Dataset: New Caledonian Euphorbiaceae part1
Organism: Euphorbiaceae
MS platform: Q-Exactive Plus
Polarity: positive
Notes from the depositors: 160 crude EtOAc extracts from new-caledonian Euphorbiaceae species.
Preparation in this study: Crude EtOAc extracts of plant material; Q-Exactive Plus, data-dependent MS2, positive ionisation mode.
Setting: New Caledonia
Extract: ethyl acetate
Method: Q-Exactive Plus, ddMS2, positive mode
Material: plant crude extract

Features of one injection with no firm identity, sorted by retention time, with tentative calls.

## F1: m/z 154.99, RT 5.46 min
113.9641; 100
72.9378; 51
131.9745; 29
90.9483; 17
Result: Likely inorganic or metal-containing ion. Confidence 0.80.

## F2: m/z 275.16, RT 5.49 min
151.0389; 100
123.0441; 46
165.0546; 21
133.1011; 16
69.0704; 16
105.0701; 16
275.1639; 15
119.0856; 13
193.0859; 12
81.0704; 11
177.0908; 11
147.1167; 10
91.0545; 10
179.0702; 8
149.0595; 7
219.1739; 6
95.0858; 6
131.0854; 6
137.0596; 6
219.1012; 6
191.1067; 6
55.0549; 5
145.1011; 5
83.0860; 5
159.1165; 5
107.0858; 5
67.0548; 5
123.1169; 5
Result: Small ions: 147.1167 C11H15+, 133.1011 C10H13+, 123.0441 C7H7O2+, 119.0856 C9H11+, 107.0858 C8H11+, 95.0858 C7H11+, 83.0860 C6H11+, 81.0704 C6H9+, 69.0704 C5H9+. No formula scored well. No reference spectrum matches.

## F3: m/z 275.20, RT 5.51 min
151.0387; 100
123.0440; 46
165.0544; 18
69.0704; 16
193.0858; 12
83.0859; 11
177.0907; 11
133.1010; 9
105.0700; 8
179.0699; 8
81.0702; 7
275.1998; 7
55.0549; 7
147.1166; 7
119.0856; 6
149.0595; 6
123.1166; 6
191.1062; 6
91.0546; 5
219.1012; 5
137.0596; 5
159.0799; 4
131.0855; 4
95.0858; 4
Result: Small ions: 147.1166 C11H15+, 133.1010 C10H13+, 123.1166 C9H15+, 123.0440 C7H7O2+, 119.0856 C9H11+, 105.0700 C8H9+, 91.0546 C7H7+, 83.0859 C6H11+, 81.0702 C6H9+, 69.0704 C5H9+. No formula scored well. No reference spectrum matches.

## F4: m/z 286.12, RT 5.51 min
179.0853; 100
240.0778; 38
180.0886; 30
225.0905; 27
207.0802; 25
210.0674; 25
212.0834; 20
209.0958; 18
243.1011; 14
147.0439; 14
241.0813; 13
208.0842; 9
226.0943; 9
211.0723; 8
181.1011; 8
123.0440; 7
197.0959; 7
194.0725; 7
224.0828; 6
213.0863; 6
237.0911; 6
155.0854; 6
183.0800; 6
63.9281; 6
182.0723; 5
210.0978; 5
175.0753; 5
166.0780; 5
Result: Small ions: 155.0854 C12H11+, 123.0440 C7H7O2+. No formula scored well. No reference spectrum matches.

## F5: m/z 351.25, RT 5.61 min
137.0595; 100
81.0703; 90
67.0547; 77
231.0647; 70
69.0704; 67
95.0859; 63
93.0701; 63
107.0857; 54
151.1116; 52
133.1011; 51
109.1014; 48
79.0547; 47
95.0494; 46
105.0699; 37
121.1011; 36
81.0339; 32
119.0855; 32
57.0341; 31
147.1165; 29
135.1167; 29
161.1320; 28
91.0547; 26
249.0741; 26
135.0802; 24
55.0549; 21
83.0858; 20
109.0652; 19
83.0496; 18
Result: Small ions: 151.1116 C10H15O+, 135.1167 C10H15+, 135.0802 C9H11O+, 133.1011 C10H13+, 119.0855 C9H11+, 109.1014 C8H13+, 109.0652 C7H9O+, 107.0857 C8H11+, 105.0699 C8H9+, 95.0859 C7H11+, 95.0494 C6H7O+, 93.0701 C7H9+, 91.0547 C7H7+, 83.0858 C6H11+, 83.0496 C5H7O+, 81.0703 C6H9+, 81.0339 C5H5O+, 79.0547 C6H7+, 69.0704 C5H9+, 67.0547 C5H7+. No formula scored well. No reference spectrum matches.

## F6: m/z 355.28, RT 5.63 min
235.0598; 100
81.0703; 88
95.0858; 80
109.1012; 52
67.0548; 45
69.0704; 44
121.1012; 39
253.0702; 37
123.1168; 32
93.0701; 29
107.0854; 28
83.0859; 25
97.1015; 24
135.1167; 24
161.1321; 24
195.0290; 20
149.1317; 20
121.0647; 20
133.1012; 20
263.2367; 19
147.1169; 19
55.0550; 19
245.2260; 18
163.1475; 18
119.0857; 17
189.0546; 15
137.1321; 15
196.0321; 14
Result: Small ions: 147.1169 C11H15+, 137.1321 C10H17+, 135.1167 C10H15+, 133.1012 C10H13+, 123.1168 C9H15+, 121.0647 C8H9O+, 119.0857 C9H11+, 109.1012 C8H13+, 107.0854 C8H11+, 97.1015 C7H13+, 95.0858 C7H11+, 93.0701 C7H9+, 83.0859 C6H11+, 81.0703 C6H9+, 69.0704 C5H9+, 67.0548 C5H7+. No formula scored well. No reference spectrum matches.

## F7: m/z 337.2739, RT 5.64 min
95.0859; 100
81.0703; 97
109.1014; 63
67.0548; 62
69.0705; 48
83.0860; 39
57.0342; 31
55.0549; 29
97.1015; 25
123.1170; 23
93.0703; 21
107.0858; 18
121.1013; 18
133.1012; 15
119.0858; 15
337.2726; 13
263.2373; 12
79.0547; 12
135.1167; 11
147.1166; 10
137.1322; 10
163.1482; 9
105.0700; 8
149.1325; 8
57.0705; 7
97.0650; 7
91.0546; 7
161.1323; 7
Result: Small ions: 163.1482 C12H19+, 161.1323 C12H17+, 149.1325 C11H17+, 147.1166 C11H15+, 137.1322 C10H17+, 135.1167 C10H15+, 133.1012 C10H13+, 123.1170 C9H15+, 119.0858 C9H11+, 109.1014 C8H13+, 107.0858 C8H11+, 105.0700 C8H9+, 97.1015 C7H13+, 97.0650 C6H9O+, 95.0859 C7H11+, 93.0703 C7H9+, 91.0546 C7H7+, 83.0860 C6H11+, 81.0703 C6H9+, 79.0547 C6H7+, 69.0705 C5H9+, 67.0548 C5H7+, 57.0705 C4H9+. No formula scored well. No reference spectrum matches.

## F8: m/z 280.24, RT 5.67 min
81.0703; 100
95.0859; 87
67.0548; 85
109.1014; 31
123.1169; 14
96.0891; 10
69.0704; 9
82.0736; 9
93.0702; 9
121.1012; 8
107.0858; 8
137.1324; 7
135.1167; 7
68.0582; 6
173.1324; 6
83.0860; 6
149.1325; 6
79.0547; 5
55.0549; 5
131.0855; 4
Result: Small ions: 149.1325 C11H17+, 137.1324 C10H17+, 135.1167 C10H15+, 123.1169 C9H15+, 109.1014 C8H13+, 107.0858 C8H11+, 95.0859 C7H11+, 93.0702 C7H9+, 83.0860 C6H11+, 81.0703 C6H9+, 79.0547 C6H7+, 69.0704 C5H9+, 67.0548 C5H7+. No formula scored well. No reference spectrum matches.
